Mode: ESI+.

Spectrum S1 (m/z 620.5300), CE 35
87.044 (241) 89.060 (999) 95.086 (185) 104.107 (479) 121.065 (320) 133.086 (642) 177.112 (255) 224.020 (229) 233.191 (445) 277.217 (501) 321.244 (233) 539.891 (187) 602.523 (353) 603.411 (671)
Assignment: Small ions: 133.086 C6H13O3+, 121.065 C8H9O+, 104.107 C5H14NO+, 95.086 C7H11+, 89.060 C4H9O2+, 87.044 C4H7O2+. Commonly read as 133.086 (polyethylene glycol unit), 104.107 (choline), 89.060 (polyethylene glycol unit), though other structures fit. RT = 5.9 min

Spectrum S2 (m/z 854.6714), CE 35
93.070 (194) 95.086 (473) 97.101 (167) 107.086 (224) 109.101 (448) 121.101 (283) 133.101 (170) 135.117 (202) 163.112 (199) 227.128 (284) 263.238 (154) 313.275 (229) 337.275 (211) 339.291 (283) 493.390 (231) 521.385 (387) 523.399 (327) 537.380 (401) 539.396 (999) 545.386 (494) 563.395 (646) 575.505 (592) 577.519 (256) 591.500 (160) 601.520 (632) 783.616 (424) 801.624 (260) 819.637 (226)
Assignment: Small ions: 163.112 C11H15O+, 133.101 C10H13+, 109.101 C8H13+, 107.086 C8H11+, 97.101 C7H13+, 95.086 C7H11+, 93.070 C7H9+. RT = 5.9 min

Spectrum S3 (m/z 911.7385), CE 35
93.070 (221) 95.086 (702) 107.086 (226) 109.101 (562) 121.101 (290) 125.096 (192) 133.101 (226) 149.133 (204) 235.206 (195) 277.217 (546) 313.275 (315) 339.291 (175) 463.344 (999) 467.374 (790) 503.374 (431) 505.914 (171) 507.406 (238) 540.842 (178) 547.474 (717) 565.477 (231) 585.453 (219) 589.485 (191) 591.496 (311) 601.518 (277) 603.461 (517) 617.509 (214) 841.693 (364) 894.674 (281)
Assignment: Small ions: 149.133 C11H17+, 133.101 C10H13+, 109.101 C8H13+, 107.086 C8H11+, 95.086 C7H11+, 93.070 C7H9+. RT = 6.0 min

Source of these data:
Source: Homo sapiens
Mass spectrometer: Obitrap ID-X Tribrid
Time: 2-10 days (fresh, pre-placement)
Decomposition stage: Fresh
Method: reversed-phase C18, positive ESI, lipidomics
Clinical group: deceased body donor
Material: tibial bone
Data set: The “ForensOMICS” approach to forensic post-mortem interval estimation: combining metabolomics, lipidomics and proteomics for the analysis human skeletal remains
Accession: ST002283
